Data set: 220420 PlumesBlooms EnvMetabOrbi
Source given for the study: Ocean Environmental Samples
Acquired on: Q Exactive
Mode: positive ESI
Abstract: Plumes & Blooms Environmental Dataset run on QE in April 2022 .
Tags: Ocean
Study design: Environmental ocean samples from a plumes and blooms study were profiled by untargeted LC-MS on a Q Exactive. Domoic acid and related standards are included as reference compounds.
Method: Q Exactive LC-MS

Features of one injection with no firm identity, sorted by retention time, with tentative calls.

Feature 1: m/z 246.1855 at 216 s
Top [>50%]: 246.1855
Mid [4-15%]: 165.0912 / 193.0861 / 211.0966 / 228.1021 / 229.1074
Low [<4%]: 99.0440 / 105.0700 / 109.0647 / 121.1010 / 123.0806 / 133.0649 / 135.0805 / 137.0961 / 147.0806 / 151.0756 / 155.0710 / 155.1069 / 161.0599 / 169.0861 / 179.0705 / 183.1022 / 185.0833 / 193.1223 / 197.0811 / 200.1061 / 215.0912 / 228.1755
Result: Low-mass fragments fit 137.0961 C9H13O+, 135.0805 C9H11O+, 123.0806 C8H11O+, 121.1010 C9H13+, 109.0647 C7H9O+, 105.0700 C8H9+.

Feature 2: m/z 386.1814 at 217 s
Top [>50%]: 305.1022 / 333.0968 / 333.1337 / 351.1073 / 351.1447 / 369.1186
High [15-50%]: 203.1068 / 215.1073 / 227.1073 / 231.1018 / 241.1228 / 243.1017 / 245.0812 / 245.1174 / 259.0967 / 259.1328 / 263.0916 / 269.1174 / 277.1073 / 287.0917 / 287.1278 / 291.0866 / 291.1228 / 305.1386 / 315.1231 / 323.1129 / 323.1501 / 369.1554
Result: Ion C18H28NO8+, likely [M+NH4]+ of C18H24O8; structure open. Confidence 0.99.
Peak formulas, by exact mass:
  203.1068 = C13H15O2+
  227.1073 = C15H15O2+
  241.1228 = C16H17O2+
  243.1017 = C15H15O3+
  245.1174 = C15H17O3+
  259.0967 = C15H15O4+
  259.1328 = C16H19O3+
  269.1174 = C17H17O3+
  277.1073 = C15H17O5+
  287.0917 = C16H15O5+ loss of C2H13NO3
  287.1278 = C17H19O4+ loss of CH9NO4
  291.0866 = C15H15O6+ loss of C3H13NO2
  291.1228 = C16H19O5+ loss of C2H9NO3
  305.1022 = C16H17O6+ loss of C2H11NO2
  305.1386 = C17H21O5+ loss of CH7NO3
  315.1231 = C18H19O5+ loss of H9NO3
  323.1129 = C16H19O7+ loss of C2H9NO
  323.1501 = C17H23O6+ loss of CH5NO2
  333.1337 = C18H21O6+ loss of 2 H2O + NH3
  351.1447 = C18H23O7+ loss of H2O + NH3
  369.1554 = C18H25O8+ loss of NH3

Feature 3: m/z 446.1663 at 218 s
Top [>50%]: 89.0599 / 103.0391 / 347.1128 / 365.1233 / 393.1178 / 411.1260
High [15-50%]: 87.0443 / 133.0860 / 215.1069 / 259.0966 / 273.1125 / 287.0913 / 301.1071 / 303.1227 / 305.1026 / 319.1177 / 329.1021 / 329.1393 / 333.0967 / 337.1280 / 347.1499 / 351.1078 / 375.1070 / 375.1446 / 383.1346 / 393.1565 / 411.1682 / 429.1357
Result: Ion C19H28NO11+, likely [M+NH4]+ of C19H24O11; structure open. Confidence 0.89.
Peak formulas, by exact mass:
  87.0443 = C4H7O2+
  89.0599 = C4H9O2+
  103.0391 = C4H7O3+
  133.0860 = C6H13O3+
  215.1069 = C14H15O2+
  273.1125 = C16H17O4+
  287.0913 = C16H15O5+
  301.1071 = C17H17O5+
  303.1227 = C17H19O5+
  305.1026 = C16H17O6+
  319.1177 = C17H19O6+
  329.1021 = C18H17O6+
  333.0967 = C17H17O7+
  337.1280 = C17H21O7+
  347.1128 = C18H19O7+ loss of CH9NO4
  351.1078 = C17H19O8+ loss of C2H9NO3
  365.1233 = C18H21O8+ loss of CH7NO3
  375.1070 = C19H19O8+ loss of H9NO3
  383.1346 = C18H23O9+ loss of CH5NO2
  393.1178 = C19H21O9+ loss of 2 H2O + NH3

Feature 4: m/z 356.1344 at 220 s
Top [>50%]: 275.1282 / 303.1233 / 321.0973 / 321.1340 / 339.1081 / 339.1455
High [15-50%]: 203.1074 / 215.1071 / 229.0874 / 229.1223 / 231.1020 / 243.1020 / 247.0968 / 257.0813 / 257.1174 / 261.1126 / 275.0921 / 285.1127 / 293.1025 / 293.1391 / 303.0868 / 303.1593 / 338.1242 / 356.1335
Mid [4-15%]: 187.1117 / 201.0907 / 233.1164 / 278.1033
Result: The ion is C16H22NO8+. Confidence 0.94.
Peak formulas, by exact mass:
  187.1117 = C13H15O+
  201.0907 = C13H13O2+
  203.1074 = C13H15O2+
  215.1071 = C14H15O2+
  229.1223 = C15H17O2+
  231.1020 = C14H15O3+
  243.1020 = C15H15O3+
  247.0968 = C14H15O4+
  257.0813 = C15H13O4+ loss of CH9NO4
  261.1126 = C15H17O4+ loss of CH5NO4
  275.0921 = C15H15O5+ loss of CH7NO3
  278.1033 = C14H16NO5+ loss of C2H6O3
  293.1025 = C15H17O6+ loss of CH5NO2
  303.0868 = C16H15O6+ loss of 2 H2O + NH3
  321.0973 = C16H17O7+ loss of H2O + NH3
  338.1242 = C16H20NO7+ loss of H2O
  339.1081 = C16H19O8+ loss of NH3
  356.1335 = C16H22NO8+ precursor

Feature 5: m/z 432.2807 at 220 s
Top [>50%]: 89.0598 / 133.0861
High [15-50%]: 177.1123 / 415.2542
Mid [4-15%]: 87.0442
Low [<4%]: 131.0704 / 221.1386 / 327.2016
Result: [M+NH4]+ of C18H38O10, probably Nonaethylene glycol, OCCOCCOCCOCCOCCOCCOCCOCCOCCO. Confidence 0.88.
Peak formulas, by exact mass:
  87.0442 = C4H7O2+
  89.0598 = C4H9O2+ from *CCOCCO
  133.0861 = C6H13O3+ from *CCOCCOCCO
  177.1123 = C8H17O4+ from *CCOCCOCCOCCO
  415.2542 = C18H39O10+ loss of NH3
Possible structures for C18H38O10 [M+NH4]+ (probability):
  Nonaethylene glycol, OCCOCCOCCOCCOCCOCCOCCOCCOCCO 0.88
  not listed 0.12

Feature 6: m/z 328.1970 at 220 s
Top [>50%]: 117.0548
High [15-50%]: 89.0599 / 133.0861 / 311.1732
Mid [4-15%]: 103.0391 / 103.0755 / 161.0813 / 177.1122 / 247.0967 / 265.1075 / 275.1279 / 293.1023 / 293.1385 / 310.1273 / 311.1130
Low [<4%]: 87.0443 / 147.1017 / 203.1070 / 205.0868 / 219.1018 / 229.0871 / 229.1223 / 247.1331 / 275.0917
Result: [M+NH4]+ of C13H26O8; a weak lead is COC(=O)COCCOCCOCCOCCOCCO or something close to it. Confidence 0.52.
Peak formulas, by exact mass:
  89.0599 = C4H9O2+
  103.0391 = C4H7O3+
  103.0755 = C5H11O2+
  117.0548 = C5H9O3+
  133.0861 = C6H13O3+
  161.0813 = C7H13O4+
  177.1122 = C8H17O4+
Possible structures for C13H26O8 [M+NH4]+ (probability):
  COC(=O)COCCOCCOCCOCCOCCO 0.24
  not listed 0.76

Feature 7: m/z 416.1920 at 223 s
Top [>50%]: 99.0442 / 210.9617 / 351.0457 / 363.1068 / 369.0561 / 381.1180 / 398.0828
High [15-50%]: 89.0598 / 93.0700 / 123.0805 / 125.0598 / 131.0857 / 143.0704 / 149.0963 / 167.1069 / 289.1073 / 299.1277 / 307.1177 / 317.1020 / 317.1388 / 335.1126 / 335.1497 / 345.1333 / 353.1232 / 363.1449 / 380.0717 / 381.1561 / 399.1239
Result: Ion C19H30NO9+, likely [M+NH4]+ of C19H26O9; structure open. A better scan would help confirm this. Confidence 0.91.
Peak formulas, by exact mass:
  89.0598 = C4H9O2+
  93.0700 = C7H9+
  99.0442 = C5H7O2+
  123.0805 = C8H11O+
  125.0598 = C7H9O2+
  131.0857 = C10H11+
  143.0704 = C7H11O3+
  149.0963 = C10H13O+
  167.1069 = C10H15O2+
  289.1073 = C16H17O5+
  299.1277 = C18H19O4+
  307.1177 = C16H19O6+
  317.1020 = C17H17O6+ loss of C2H13NO3
  317.1388 = C18H21O5+ loss of CH9NO4
  335.1126 = C17H19O7+ loss of C2H11NO2
  335.1497 = C18H23O6+ loss of CH7NO3
  345.1333 = C19H21O6+ loss of H9NO3
  353.1232 = C17H21O8+ loss of C2H9NO
  363.1449 = C19H23O7+ loss of 2 H2O + NH3
  381.1561 = C19H25O8+ loss of H2O + NH3

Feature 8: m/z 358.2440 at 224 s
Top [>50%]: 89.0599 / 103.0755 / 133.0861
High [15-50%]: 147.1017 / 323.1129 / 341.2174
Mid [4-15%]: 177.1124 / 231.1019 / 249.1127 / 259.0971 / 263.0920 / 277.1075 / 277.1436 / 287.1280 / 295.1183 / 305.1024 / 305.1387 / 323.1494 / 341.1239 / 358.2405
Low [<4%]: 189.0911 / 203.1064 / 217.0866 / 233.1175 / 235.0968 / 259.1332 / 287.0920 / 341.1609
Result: [M+NH4]+ of C15H32O8; a weak lead is COCCOCCOCCOCCOCCOCCOCCO or something close to it. Likely class: Organooxygen compounds. Confidence 0.51.
Peak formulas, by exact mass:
  89.0599 = C4H9O2+
  103.0755 = C5H11O2+
  133.0861 = C6H13O3+
  147.1017 = C7H15O3+
  177.1124 = C8H17O4+
  341.2174 = C15H33O8+ loss of NH3
  358.2405 = C15H36NO8+ precursor
Possible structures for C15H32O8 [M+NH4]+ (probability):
  COCCOCCOCCOCCOCCOCCOCCO 0.40
  not listed 0.60

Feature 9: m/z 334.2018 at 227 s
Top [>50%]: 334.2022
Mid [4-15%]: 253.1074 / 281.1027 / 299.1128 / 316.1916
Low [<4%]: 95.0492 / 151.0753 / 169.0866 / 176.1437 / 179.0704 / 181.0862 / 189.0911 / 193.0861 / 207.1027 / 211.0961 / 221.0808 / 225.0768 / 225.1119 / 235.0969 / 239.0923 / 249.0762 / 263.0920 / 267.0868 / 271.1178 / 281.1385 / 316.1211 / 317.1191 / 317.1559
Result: Ion C19H28NO4+, likely [M+H]+ of C19H27NO4; structure open. Confidence 0.77.
Peak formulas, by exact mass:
  95.0492 = C6H7O+
  151.0753 = C9H11O2+
  169.0866 = C9H13O3+
  176.1437 = C12H18N+
  179.0704 = C10H11O3+
  181.0862 = C10H13O3+
  189.0911 = C12H13O2+
  193.0861 = C11H13O3+
  207.1027 = C12H15O3+
  211.0961 = C11H15O4+
  221.0808 = C12H13O4+
  225.1119 = C12H17O4+
  235.0969 = C13H15O4+ loss of C6H13N
  316.1916 = C19H26NO3+ loss of H2O
  334.2022 = C19H28NO4+ precursor

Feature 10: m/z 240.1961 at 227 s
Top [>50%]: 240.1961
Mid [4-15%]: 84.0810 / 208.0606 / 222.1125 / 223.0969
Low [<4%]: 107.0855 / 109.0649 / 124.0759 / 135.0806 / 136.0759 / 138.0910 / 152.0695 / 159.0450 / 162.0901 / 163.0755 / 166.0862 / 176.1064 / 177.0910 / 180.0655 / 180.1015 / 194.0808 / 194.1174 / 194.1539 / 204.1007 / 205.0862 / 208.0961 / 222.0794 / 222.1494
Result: Ion formula probably C14H26NO2+. The call may need more than this one scan.

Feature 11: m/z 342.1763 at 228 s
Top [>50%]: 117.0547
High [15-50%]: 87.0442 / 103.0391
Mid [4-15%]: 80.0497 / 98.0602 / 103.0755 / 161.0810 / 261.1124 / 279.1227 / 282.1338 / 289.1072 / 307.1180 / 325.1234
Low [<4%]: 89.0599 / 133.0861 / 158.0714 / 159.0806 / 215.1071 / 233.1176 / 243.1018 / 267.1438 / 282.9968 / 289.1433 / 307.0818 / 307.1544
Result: [M+NH4]+ of C13H24O9; a weak lead is COC(=O)COCCOCCOCCOCCOCC(=O)O or something close to it. Likely class: Carboxylic acids and derivatives. Confidence 0.50.
Peak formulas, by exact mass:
  87.0442 = C4H7O2+
  103.0391 = C4H7O3+
  103.0755 = C5H11O2+
  117.0547 = C5H9O3+
  161.0810 = C7H13O4+
Possible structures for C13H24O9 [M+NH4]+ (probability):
  COC(=O)COCCOCCOCCOCCOCC(=O)O 0.24
  not listed 0.76

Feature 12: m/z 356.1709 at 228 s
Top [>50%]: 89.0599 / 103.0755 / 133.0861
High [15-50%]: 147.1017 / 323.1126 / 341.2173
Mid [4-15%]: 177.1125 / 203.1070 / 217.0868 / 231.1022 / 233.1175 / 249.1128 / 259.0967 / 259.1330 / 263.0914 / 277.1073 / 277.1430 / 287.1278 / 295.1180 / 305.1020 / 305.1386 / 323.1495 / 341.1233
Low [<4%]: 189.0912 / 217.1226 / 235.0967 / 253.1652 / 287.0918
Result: Ion C17H26NO7+, likely [M+NH4]+ of C17H22O7; structure open. Confidence 0.86.
Peak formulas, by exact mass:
  89.0599 = C4H9O2+
  103.0755 = C5H11O2+
  133.0861 = C6H13O3+
  147.1017 = C7H15O3+
  177.1125 = C8H17O4+
  203.1070 = C13H15O2+
  231.1022 = C14H15O3+
  233.1175 = C14H17O3+
  249.1128 = C14H17O4+
  259.0967 = C15H15O4+ loss of C2H11NO3
  259.1330 = C16H19O3+ loss of CH7NO4
  263.0914 = C14H15O5+ loss of C3H11NO2
  277.1073 = C15H17O5+ loss of C2H9NO2
  277.1430 = C16H21O4+ loss of CH5NO3
  295.1180 = C15H19O6+ loss of C2H7NO

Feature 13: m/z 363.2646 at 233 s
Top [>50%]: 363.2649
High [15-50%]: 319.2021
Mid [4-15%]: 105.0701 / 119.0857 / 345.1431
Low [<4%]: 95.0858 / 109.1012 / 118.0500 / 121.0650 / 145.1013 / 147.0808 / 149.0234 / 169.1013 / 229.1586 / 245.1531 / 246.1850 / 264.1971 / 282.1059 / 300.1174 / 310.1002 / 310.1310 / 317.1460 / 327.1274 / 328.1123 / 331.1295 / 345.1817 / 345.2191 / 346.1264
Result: Ion formula probably C21H35N2O3+. A better scan would help confirm this. Confidence 0.76.
Peak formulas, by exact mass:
  95.0858 = C7H11+
  105.0701 = C8H9+
  109.1012 = C8H13+
  118.0500 = C4H8NO3+
  119.0857 = C9H11+
  121.0650 = C8H9O+
  145.1013 = C11H13+
  147.0808 = C10H11O+
  149.0234 = C8H5O3+
  169.1013 = C13H13+
  229.1586 = C16H21O+
  245.1531 = C16H21O2+
  246.1850 = C16H24NO+
  264.1971 = C16H26NO2+ loss of C5H9NO
  319.2021 = C18H27N2O3+ loss of C3H8
  363.2649 = C21H35N2O3+ precursor

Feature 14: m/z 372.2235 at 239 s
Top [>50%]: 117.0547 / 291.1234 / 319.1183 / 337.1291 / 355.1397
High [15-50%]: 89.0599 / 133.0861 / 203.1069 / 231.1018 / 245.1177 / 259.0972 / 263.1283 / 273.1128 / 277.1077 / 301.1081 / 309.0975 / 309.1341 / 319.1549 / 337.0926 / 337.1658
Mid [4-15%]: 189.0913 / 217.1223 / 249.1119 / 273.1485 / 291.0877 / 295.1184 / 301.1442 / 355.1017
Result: Low-mass fragments fit 133.0861 C6H13O3+, 117.0547 C5H9O3+, 89.0599 C4H9O2+.

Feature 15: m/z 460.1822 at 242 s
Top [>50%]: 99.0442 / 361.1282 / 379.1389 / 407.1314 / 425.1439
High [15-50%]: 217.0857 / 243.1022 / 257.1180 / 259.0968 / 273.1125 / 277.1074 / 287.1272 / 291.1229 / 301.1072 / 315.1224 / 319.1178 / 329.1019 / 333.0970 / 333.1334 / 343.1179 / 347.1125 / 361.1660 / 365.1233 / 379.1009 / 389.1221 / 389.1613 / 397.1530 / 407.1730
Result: Ion C20H30NO11+, likely [M+NH4]+ of C20H26O11; structure open. Confidence 0.95.
Peak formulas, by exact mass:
  99.0442 = C5H7O2+
  217.0857 = C13H13O3+
  243.1022 = C15H15O3+
  277.1074 = C15H17O5+
  291.1229 = C16H19O5+
  301.1072 = C17H17O5+
  315.1224 = C18H19O5+
  319.1178 = C17H19O6+
  329.1019 = C18H17O6+
  333.0970 = C17H17O7+
  333.1334 = C18H21O6+
  343.1179 = C19H19O6+
  347.1125 = C18H19O7+
  361.1282 = C19H21O7+ loss of CH9NO4
  365.1233 = C18H21O8+ loss of C2H9NO3
  379.1389 = C19H23O8+ loss of CH7NO3
  425.1439 = C20H25O10+ loss of H2O + NH3

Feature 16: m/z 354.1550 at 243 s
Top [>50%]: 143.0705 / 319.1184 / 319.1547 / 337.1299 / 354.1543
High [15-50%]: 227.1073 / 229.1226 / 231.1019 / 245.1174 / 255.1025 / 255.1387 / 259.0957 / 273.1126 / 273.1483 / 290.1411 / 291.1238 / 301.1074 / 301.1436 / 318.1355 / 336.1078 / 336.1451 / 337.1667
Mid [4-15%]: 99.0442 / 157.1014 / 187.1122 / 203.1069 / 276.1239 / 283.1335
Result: The ion is C17H24NO7+. Confidence 1.00.
Peak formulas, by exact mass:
  99.0442 = C5H7O2+
  143.0705 = C7H11O3+
  157.1014 = C12H13+
  187.1122 = C13H15O+
  203.1069 = C13H15O2+
  227.1073 = C15H15O2+
  229.1226 = C15H17O2+
  231.1019 = C14H15O3+
  245.1174 = C15H17O3+
  255.1025 = C16H15O3+ loss of CH9NO4
  273.1126 = C16H17O4+ loss of CH7NO3
  276.1239 = C15H18NO4+ loss of C2H6O3
  291.1238 = C16H19O5+ loss of CH5NO2
  301.1074 = C17H17O5+ loss of 2 H2O + NH3
  319.1184 = C17H19O6+ loss of H2O + NH3
  336.1451 = C17H22NO6+ loss of H2O
  354.1543 = C17H24NO7+ precursor

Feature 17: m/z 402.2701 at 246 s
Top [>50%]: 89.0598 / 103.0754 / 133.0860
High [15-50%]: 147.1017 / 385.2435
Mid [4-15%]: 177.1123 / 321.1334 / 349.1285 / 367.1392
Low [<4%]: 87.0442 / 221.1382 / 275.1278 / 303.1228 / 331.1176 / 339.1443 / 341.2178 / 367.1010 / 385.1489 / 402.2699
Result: [M+NH4]+ of C17H36O9, probably COCCOCCOCCOCCOCCOCCOCCOCCO. Confidence 0.76.
Peak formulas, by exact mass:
  89.0598 = C4H9O2+
  103.0754 = C5H11O2+ from *CCOCCOC
  133.0860 = C6H13O3+
  147.1017 = C7H15O3+ from *CCOCCOCCOC
  177.1123 = C8H17O4+
  385.2435 = C17H37O9+ loss of NH3
  402.2699 = C17H40NO9+ precursor
Possible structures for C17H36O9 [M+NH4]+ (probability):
  COCCOCCOCCOCCOCCOCCOCCOCCO 0.76
  not listed 0.24

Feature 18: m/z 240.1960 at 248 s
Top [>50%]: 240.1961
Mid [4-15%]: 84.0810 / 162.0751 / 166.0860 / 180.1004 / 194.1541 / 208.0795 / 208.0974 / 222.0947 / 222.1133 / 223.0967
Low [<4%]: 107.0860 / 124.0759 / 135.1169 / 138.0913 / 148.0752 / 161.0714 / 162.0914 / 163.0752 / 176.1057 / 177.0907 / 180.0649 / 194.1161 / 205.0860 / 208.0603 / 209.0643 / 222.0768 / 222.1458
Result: Ion formula probably C14H26NO2+. The call may need more than this one scan.

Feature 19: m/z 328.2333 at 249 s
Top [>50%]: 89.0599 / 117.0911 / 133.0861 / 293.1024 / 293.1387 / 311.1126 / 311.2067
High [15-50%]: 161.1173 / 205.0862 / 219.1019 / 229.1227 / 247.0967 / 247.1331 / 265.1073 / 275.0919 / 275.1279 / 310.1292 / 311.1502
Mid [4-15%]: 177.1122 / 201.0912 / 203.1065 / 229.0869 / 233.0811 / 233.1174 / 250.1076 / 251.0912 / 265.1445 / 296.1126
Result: [M+NH4]+ of C14H30O7; best candidate, uncertain: CCOCCOCCOCCOCCOCCOCCO. Much of the strong signal is not assigned to this ion.
